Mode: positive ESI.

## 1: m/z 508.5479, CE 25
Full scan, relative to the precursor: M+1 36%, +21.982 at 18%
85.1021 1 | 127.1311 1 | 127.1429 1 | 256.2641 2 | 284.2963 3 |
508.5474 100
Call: Composition C34H70NO+; not identified further. This scan alone may not settle the call. Eluted at 13.3 min.

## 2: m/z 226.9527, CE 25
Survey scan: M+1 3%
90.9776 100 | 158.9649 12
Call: Reads as salt cluster ion (C3HO4F3Na3+). Estimated probability 0.97. Eluted at 13.4 min.

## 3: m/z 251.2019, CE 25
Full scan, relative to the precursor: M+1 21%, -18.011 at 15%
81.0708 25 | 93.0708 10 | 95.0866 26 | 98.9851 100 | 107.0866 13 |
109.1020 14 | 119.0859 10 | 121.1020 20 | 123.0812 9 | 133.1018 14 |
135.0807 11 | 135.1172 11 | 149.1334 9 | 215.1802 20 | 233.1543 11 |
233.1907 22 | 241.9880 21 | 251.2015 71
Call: Composition C16H27O2+; not identified further. Eluted at 13.5 min.

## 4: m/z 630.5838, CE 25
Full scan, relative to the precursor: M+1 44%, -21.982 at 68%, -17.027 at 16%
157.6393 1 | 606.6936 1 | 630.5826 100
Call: Composition C39H77NNaO3+; not identified further. Another ion of the same compound would help confirm this. Eluted at 13.3 min.

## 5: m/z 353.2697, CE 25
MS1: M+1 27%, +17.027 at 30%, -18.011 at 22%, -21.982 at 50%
81.0709 87 = C6H9+ | 83.0866 91 = C6H11+ | 90.9771 36 | 95.0866 98 = C7H11+ | 97.1021 63 = C7H13+ |
109.1022 100 = C8H13+ | 111.1173 29 = C8H15+ | 121.1020 38 = C9H13+ | 123.1178 42 = C9H15+ | 135.1177 32 = C10H15+ |
141.1279 36 = C9H17O+ | 161.1337 28 = C12H17+ | 163.1505 26 = C12H19+ | 179.1454 32 = C12H19O+ | 218.9208 31 |
245.2279 43 = C18H29+ | 253.2541 27 = C17H33O+ | 263.2386 69 = C18H31O+ loss of C3H6O3
Call: Best ion formula, uncertain: C21H37O4+. Estimated probability 0.56. Eluted at 13.5 min.

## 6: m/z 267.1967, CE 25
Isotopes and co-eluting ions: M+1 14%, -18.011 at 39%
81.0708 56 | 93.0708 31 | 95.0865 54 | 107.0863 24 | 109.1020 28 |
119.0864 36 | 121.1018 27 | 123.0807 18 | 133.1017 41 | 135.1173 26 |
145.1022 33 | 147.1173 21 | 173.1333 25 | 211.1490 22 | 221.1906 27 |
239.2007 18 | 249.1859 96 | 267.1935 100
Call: Mass differences fit H2O to 249.1859. Low-mass fragments fit 133.1017 C10H13+, 121.1018 C9H13+, 119.0864 C9H11+, 109.1020 C8H13+, 107.0863 C8H11+, 95.0865 C7H11+, 93.0708 C7H9+, 81.0708 C6H9+. Eluted at 13.3 min.

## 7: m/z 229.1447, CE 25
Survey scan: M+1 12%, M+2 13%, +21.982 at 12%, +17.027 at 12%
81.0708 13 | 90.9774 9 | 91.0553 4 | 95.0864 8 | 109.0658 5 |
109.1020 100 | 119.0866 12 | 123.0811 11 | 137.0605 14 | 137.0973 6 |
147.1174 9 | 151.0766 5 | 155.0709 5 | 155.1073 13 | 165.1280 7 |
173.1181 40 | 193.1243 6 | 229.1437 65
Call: Candidate ion formulas, none certain: C12H21O4+ 0.75. If right, neutral C12H20O4, [M+H]+. If C12H21O4+: fragments: 193.1243 C12H17O2+, 173.1181 C9H17O3+, 165.1280 C11H17O+, 155.1073 C9H15O2+, 155.0709 C8H11O3+, 151.0766 C9H11O2+, 147.1174 C11H15+, 137.0973 C9H13O+, 123.0811 C8H11O+, 119.0866 C9H11+, 109.1020 C8H13+, 109.0658 C7H9O+, 95.0864 C7H11+, 91.0553 C7H7+, 81.0708 C6H9+. Eluted at 13.4 min.

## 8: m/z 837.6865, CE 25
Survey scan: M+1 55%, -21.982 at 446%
86.0974 12 = C5H12N+ | 146.9823 10 | 654.6193 100 = C42H81NNaO2+ | 778.6121 83 | 837.6852 40 = C47H95N2NaO6P+ (precursor)
Call: Likely the lipid SM 42:1;O2 (C47H95N2O6P, [M+Na]+). Estimated probability 0.84. Eluted at 13.5 min.

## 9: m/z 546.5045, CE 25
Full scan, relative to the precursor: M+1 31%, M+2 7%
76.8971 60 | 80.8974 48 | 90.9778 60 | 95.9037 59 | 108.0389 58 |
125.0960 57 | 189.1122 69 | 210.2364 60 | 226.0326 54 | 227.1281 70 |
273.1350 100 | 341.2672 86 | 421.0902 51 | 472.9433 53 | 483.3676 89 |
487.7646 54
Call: Best ion formula, uncertain: C34H69KNO+. Another ion of the same compound would help confirm this. Much of the strong signal is not assigned to this ion. Eluted at 13.3 min.

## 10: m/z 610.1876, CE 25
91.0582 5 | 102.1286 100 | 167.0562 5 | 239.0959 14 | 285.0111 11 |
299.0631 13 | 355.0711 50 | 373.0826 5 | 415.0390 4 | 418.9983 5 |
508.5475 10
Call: Likely siloxane background ion. This scan alone may not settle the call. Estimated probability 0.93. The spectrum may be mixed. Eluted at 13.3 min.

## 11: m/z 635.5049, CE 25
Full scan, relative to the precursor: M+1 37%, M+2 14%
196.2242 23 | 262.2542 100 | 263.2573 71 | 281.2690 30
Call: Composition C37H72KO5+; not identified further. Another ion of the same compound would help confirm this. Much of the strong signal is not assigned to this ion. Eluted at 13.5 min.

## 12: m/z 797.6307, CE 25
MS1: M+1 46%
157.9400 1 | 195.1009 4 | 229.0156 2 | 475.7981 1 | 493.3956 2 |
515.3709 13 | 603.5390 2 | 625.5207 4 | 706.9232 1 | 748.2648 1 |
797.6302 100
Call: Best ion formula, uncertain: C48H86NaO7+. This scan alone may not settle the call. Eluted at 13.3 min.

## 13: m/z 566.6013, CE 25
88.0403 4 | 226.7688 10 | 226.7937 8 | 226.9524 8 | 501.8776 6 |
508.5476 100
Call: Likely inorganic or metal-containing ion. This scan alone may not settle the call. Estimated probability 0.78. Eluted at 13.3 min.

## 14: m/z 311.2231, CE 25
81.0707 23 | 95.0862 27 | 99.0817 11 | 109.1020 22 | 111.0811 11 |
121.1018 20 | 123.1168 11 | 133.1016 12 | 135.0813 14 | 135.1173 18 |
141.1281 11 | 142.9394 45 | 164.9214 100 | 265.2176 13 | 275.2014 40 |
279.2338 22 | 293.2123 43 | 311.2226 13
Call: Composition C18H31O4+; not identified further. The spectrum may be mixed. Eluted at 13.4 min.

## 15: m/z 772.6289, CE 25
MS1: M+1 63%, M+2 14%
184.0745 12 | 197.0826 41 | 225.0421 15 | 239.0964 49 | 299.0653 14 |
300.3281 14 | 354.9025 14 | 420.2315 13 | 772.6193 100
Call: Likely siloxane background ion. This scan alone may not settle the call. Estimated probability 0.93. Eluted at 13.5 min.

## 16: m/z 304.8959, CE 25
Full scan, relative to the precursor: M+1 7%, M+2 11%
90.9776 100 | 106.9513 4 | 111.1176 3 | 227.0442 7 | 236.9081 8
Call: Likely inorganic or metal-containing ion. This scan alone may not settle the call. Estimated probability 0.78. Eluted at 13.3 min.

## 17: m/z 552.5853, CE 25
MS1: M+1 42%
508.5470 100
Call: Likely inorganic or metal-containing ion. Estimated probability 0.65. Eluted at 13.3 min.

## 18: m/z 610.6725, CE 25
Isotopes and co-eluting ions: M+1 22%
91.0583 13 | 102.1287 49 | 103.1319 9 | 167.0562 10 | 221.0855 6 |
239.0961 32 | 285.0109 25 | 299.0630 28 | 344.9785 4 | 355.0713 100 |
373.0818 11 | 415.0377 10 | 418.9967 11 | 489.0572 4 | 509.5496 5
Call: Likely siloxane background ion. Estimated probability 0.95. Eluted at 13.3 min.

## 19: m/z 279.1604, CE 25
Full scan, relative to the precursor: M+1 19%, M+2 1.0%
80.9488 6 | 81.0708 4 | 95.0864 4 = C7H11+ | 149.0241 100 = C8H5O3+
Call: C16H23O4+; most likely C16H22O4 as [M+H]+. No structure assigned. Class: Benzene and substituted derivatives. Estimated probability 0.95. Eluted at 13.5 min.
Candidates for C16H22O4 [M+H]+, with the chance of each: Dibutyl phthalate, CCCCOC(=O)c1ccccc1C(=O)OCCCC 0.30 | Diisobutyl phthalate, CC(C)COC(=O)c1ccccc1C(=O)OCC(C)C 0.08 | other 0.62

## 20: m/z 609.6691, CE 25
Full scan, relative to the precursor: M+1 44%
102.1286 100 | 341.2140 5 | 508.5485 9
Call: Low-mass fragments fit 102.1286 C6H16N+. Candidate ion formulas, none certain: C40H85N2O+ 0.49. Eluted at 13.3 min.

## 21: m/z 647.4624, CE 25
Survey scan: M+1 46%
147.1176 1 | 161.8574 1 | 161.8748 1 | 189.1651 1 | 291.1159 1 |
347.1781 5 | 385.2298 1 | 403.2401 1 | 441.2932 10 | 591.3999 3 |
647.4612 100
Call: Composition C42H64O3P+; not identified further. This scan alone may not settle the call. Eluted at 13.4 min.

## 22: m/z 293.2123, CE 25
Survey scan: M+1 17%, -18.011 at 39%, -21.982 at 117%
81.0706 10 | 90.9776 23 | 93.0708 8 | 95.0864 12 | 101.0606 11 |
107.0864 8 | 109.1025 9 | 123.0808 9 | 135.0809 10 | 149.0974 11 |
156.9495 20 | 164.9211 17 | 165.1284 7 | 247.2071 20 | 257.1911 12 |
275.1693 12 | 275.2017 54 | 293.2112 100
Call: Mass differences fit H2O to 275.2017, 2 H2O to 257.1911, CH2O2 to 247.2071. Low-mass fragments fit 149.0974 C10H13O+, 109.1025 C8H13+, 107.0864 C8H11+, 101.0606 C5H9O2+, 95.0864 C7H11+, 93.0708 C7H9+, 81.0706 C6H9+. Eluted at 13.4 min.

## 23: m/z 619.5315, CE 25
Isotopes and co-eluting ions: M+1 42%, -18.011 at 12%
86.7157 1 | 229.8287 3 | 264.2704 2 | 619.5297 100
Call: Composition C37H72NaO5+; not identified further. This scan alone may not settle the call. Eluted at 13.4 min.

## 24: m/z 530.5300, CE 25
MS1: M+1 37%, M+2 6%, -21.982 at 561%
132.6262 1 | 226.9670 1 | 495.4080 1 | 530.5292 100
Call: Composition C34H69NNaO+; not identified further. Another ion of the same compound would help confirm this. Eluted at 13.3 min.

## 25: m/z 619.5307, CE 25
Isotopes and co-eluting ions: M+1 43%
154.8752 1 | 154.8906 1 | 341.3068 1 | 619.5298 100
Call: Composition C37H72NaO5+; not identified further. This scan alone may not settle the call. Eluted at 13.5 min.

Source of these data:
Species: Mus musculus
MS platform: Thermo Q Exactive Plus Orbitrap
Treatment: normal diet
Material: liver
Time: 16 weeks
Method: positive mode, reversed phase C18
Genotype: LBP overexpression knock-in (LBP KI/KI)
Sample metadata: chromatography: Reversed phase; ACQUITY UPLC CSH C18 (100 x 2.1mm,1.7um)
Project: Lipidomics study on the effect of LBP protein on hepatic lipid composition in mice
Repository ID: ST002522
